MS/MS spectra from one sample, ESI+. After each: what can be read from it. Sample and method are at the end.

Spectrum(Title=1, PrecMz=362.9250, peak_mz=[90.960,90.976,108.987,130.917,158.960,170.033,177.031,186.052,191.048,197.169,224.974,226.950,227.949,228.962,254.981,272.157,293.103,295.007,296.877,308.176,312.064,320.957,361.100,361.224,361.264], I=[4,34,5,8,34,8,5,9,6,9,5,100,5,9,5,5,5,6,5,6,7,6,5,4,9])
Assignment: Reads as inorganic or metal-containing ion. Retention time: 14.2 min.

Spectrum(Title=2, PrecMz=166.0976, peak_mz=[83.061,108.004,122.097,124.053,124.087,125.082,137.104,148.084,166.098], I=[37,10,6,10,73,20,15,11,100], annotation=["","","","","C6H10N3+ (loss of C2H2O)","","","","precursor"])
Assignment: Likely formula C8H11N3O ([M+H]+, ion C8H12N3O+). A better scan would help confirm this. Retention time: 14.6 min.
Chance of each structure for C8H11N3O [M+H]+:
N-(4,6-dimethylpyrimidin-2-yl)acetamide, CC(=O)Nc1nc(C)cc(C)n1 0.13
not listed 0.87

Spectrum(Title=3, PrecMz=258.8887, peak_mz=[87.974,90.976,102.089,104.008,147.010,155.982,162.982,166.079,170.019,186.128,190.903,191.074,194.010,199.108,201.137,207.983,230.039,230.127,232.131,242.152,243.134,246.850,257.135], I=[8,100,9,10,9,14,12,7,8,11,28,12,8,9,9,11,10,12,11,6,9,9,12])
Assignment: Reads as salt cluster ion (CH5O4Cl2Na3K+). A better scan would help confirm this. Retention time: 14.3 min.

Spectrum(Title=4, PrecMz=724.5274, peak_mz=[129.058,146.983,164.009,184.072,203.180,226.954,266.284,286.979,320.859,337.272,361.204,361.271,362.280,362.923,363.289,364.257,484.282,494.560,542.486,543.503,544.503,545.526,560.515,583.505,584.512,585.530,586.534,648.162,666.478,667.482,668.477,668.547,680.463,716.477,722.507,724.529], I=[11,20,10,13,12,20,42,11,11,13,13,47,13,12,23,46,14,11,41,23,15,10,18,27,19,17,23,12,40,14,11,12,10,10,62,100], annotation=["","C4H4O4P+","C4H7NO4P+","C5H15NO4P+","C15H23+","","C18H36N+","","","C21H37O3+","","C23H37O3+","C19H41NO3P+","","C23H39O3+","C18H39NO4P+","C25H43NO6P+","","","","","C37H69O2+","","C39H67O3+","C35H71NO3P+","","","","","","","","C38H67NO7P+ (loss of C3H8)","","","precursor"])
Assignment: Ion formula probably C41H75NO7P+. Retention time: 14.6 min.

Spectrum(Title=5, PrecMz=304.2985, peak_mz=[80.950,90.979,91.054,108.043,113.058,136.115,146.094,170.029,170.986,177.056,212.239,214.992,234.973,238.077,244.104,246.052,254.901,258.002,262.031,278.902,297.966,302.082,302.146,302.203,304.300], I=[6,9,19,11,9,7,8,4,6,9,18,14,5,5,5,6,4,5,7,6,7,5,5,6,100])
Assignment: Ion formula probably C21H38N+. Retention time: 14.4 min.

Spectrum(Title=6, PrecMz=804.5500, peak_mz=[86.095,124.997,146.981,158.968,184.075,186.128,208.003,226.952,289.180,303.170,322.223,416.223,445.256,489.242,513.017,525.692,599.465,599.495,600.514,601.849,605.544,621.485,622.493,744.376,745.472,746.394,746.474,747.470,751.517,797.575,800.011,801.611,802.348,802.580,802.693,804.554], I=[10,5,33,3,32,4,3,4,4,3,3,3,3,3,3,4,4,8,6,3,4,38,24,5,25,4,14,6,4,4,4,5,3,3,4,100], annotation=["C5H12N+","","C2H5NaO4P+","","C12H10NO+","C13H16N+","","","C18H25O3+","","","","","","","","","","","","","","","","C41H71NaO8P+ (loss of C3H9N)","","C40H70NNaO8P+ (loss of C4H10)","","C41H77NaO8P+ (loss of C3H3N)","","","","","","","precursor"])
Assignment: Likely formula C44H80NO8P ([M+Na]+, ion C44H80NNaO8P+). Likely class: Glycerophospholipids. Retention time: 14.5 min.

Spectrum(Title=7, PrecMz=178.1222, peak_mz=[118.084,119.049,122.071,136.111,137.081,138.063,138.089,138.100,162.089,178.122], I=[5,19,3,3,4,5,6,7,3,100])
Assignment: Likely formula C11H15NO ([M+H]+, ion C11H16NO+). Retention time: 14.6 min.

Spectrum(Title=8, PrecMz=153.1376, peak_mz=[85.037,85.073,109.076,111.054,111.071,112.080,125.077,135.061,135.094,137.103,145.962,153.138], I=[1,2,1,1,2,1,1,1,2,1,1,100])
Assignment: Ion formula probably C9H17N2+. A better scan would help confirm this. Retention time: 14.7 min.

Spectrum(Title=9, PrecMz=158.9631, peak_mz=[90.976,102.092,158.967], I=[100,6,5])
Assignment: Reads as salt cluster ion (C2H2O4Na3+). A better scan would help confirm this. Retention time: 14.6 min.

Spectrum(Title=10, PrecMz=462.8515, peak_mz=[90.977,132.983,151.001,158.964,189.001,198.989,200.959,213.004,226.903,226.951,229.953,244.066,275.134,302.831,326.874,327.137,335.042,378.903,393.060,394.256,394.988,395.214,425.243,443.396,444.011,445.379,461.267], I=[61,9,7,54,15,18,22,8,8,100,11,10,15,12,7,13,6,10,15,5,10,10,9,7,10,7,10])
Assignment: Reads as inorganic or metal-containing ion. A better scan would help confirm this. Retention time: 14.4 min.

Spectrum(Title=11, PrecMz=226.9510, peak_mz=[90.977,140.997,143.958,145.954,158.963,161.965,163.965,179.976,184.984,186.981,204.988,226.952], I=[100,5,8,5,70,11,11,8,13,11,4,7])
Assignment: Reads as inorganic or metal-containing ion. Retention time: 14.4 min.

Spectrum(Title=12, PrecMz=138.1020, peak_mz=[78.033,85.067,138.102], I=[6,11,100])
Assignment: Ion formula probably C7H12N3+. A better scan would help confirm this. Retention time: 14.2 min.

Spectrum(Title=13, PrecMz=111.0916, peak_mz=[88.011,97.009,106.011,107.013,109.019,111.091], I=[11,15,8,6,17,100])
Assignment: Ion formula probably C6H11N2+. A better scan would help confirm this. Retention time: 14.5 min.

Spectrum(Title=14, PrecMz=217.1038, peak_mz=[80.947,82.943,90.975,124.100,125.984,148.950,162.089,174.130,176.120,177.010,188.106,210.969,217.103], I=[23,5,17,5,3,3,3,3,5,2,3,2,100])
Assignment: Reads as inorganic or metal-containing ion. Retention time: 14.5 min.

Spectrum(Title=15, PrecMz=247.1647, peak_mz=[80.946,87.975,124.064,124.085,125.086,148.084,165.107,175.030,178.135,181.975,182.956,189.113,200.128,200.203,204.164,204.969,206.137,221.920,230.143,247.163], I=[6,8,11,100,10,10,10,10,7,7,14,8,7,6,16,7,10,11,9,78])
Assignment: Ion formula probably C11H23N2O4+. Retention time: 14.5 min.

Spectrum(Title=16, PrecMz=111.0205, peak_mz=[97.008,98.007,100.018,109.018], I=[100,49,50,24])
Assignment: Likely formula C2H7O3P ([M+H]+, ion C2H8O3P+). Retention time: 14.2 min.

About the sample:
Sample origin: Mus musculus
Instrument: maXis
Preparation in this study: Tissue and fecal extracts in solvent, with extraction solvent blanks, pooled QC and dilution series; LC-MS on a maXis QTOF.
Dataset: CalTech murine model autism study
Repository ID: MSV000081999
